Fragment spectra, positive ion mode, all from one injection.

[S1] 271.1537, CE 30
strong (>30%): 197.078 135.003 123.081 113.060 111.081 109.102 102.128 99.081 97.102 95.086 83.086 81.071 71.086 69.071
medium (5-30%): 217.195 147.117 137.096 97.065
Neutral losses: C6H10O5 to 109.102. Small ions: 109.102 C8H13+, 95.086 C7H11+, 71.086 C5H11+. The spectrum may be mixed. tR 32.0 min.

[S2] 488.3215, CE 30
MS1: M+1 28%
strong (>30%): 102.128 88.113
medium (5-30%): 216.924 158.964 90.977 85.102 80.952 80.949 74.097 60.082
Small ions: 102.128 C6H16N+, 88.113 C5H14N+, 74.097 C4H12N+. Candidate ion formulas, none certain: C25H46NO8+ (score 0.67, explains 50%). tR 32.1 min.

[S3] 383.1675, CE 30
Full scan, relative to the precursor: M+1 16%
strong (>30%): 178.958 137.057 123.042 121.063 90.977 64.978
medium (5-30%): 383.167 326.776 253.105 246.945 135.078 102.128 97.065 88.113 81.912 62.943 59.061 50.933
Tentative composition C17H28NaO8+. This ion alone may not settle the call. tR 32.9 min.

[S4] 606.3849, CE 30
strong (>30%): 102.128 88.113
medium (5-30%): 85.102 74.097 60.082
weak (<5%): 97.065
Small ions: 102.128 C6H16N+, 88.113 C5H14N+, 74.097 C4H12N+. Candidate ion formulas, none certain: C30H56NO11+ (score 0.39, explains 57%). tR 32.1 min.

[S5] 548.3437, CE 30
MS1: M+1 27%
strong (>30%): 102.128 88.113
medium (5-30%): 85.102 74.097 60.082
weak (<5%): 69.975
Small ions: 102.128 C6H16N+, 88.113 C5H14N+, 74.097 C4H12N+. Candidate ion formulas, none certain: C27H50NO10+ (score 0.85, explains 72%). tR 32.0 min.

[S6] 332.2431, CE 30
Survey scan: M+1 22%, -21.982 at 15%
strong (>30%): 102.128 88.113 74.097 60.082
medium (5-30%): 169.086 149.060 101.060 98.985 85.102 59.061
Tentative composition C17H34NO5+. This ion alone may not settle the call. Confidence 0.72. tR 31.7 min.

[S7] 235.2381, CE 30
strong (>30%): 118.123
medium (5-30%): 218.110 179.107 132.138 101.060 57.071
Composition C12H31N2O2+; not identified further. A better scan would help confirm this. Confidence 0.95. tR 32.3 min.

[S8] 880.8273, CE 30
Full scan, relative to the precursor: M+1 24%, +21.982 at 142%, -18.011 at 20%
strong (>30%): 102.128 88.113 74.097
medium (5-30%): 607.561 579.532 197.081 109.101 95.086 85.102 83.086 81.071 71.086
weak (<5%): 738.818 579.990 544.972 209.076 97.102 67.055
Small ions: 102.128 C6H16N+, 88.113 C5H14N+, 74.097 C4H12N+. tR 31.2 min.

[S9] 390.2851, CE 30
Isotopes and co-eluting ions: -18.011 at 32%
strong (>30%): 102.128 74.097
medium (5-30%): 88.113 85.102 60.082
Small ions: 102.128 C6H16N+, 88.113 C5H14N+, 74.097 C4H12N+. Candidate ion formulas, none certain: C20H40NO6+ (score 0.88, explains 81%). tR 32.9 min.

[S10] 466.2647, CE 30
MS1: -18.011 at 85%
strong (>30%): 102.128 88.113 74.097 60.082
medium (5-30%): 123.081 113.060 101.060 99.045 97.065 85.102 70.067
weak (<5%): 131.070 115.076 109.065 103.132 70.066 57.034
Candidate ion formulas, none certain: C21H40NO10+ (score 0.75, explains 78%). Assuming C21H40NO10+: assigned ions: 99.045 C5H7O2+, 97.065 C6H9O+. tR 32.9 min.

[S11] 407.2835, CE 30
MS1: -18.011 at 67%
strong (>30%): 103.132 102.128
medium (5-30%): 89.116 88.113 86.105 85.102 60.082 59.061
Small ions: 102.128 C6H16N+, 88.113 C5H14N+, 85.102 C6H13+. tR 32.4 min.

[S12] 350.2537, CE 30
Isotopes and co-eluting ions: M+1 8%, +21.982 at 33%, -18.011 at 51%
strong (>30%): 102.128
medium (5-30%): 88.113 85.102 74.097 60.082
Tentative composition C17H36NO6+. Confidence 0.73. tR 31.6 min.

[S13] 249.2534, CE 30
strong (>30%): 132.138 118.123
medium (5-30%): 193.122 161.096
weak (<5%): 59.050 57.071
Small ions: 132.138 C7H18NO+, 118.123 C6H16NO+. tR 31.9 min.

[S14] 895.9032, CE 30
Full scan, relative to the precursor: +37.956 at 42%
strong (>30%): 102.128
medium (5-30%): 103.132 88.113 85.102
Small ions: 102.128 C6H16N+, 88.113 C5H14N+, 85.102 C6H13+. tR 31.5 min.

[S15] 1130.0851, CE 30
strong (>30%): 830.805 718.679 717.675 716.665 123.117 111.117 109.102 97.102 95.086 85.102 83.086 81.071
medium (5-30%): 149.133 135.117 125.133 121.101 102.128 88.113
Small ions: 97.102 C7H13+, 95.086 C7H11+, 81.071 C6H9+. tR 31.2 min.

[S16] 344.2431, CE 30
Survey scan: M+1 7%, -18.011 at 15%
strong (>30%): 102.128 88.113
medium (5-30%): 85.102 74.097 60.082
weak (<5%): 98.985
Assigned ions: 102.128 C6H16N+, 88.113 C5H14N+, 85.102 C6H13+, 74.097 C4H12N+, 60.082 C3H10N+. Tentative composition C18H34NO5+. Confidence 0.81. tR 32.6 min.

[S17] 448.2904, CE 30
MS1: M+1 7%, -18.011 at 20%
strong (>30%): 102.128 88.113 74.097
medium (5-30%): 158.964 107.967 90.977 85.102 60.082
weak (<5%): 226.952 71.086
Small ions: 102.128 C6H16N+, 88.113 C5H14N+, 74.097 C4H12N+. Candidate ion formulas, none certain: C22H42NO8+ (score 0.81, explains 63%). tR 31.9 min.

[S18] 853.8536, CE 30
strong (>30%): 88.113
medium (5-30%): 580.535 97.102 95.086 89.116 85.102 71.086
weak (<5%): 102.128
Small ions: 95.086 C7H11+, 88.113 C5H14N+, 71.086 C5H11+. tR 31.0 min.

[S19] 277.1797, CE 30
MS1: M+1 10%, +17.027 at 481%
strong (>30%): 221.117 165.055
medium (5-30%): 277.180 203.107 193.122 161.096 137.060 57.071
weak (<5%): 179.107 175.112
Neutral losses: C4H8 to 221.117. Likely formula C17H24O3 ([M+H]+, ion C17H25O3+). A better scan would help confirm this. Confidence 0.88. tR 31.0 min.
Possible structures for C17H24O3 [M+H]+ (probability): 0.09 1-(3,5-ditert-butyl-4-hydroxyphenyl)propane-1,2-dione, CC(=O)C(=O)c1cc(C(C)(C)C)c(O)c(C(C)(C)C)c1; 0.03 CC(C)(C)C1=CC(=CC(=O)CO)C=C(C(C)(C)C)C1=O; 0.88 none of these

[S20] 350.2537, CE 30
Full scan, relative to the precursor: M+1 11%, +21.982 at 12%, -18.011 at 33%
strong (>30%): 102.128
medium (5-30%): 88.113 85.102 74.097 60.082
Tentative composition C17H36NO6+. Confidence 0.73. tR 31.1 min.

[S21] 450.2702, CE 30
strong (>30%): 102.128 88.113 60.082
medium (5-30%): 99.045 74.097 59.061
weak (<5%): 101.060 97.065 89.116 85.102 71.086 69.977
Small ions: 102.128 C6H16N+, 88.113 C5H14N+, 74.097 C4H12N+. The spectrum may be mixed. tR 32.6 min.

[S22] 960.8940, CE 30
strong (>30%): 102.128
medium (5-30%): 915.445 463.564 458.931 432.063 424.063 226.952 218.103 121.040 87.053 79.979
Tentative composition C61H118NO6+. tR 32.8 min.

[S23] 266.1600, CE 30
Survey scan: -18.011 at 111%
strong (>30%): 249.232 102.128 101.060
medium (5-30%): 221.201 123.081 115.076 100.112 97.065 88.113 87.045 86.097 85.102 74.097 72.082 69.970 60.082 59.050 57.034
Neutral losses: C6H12O6 to 86.097. Tentative composition C11H24NO6+. This ion alone may not settle the call. Confidence 0.65. tR 32.0 min.

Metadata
Organism or sample type: Homo sapiens
MS platform: Thermo Q Exactive Orbitrap
Material: pancreatic cancer cells
Strain: MiaPaCa-2
Extract: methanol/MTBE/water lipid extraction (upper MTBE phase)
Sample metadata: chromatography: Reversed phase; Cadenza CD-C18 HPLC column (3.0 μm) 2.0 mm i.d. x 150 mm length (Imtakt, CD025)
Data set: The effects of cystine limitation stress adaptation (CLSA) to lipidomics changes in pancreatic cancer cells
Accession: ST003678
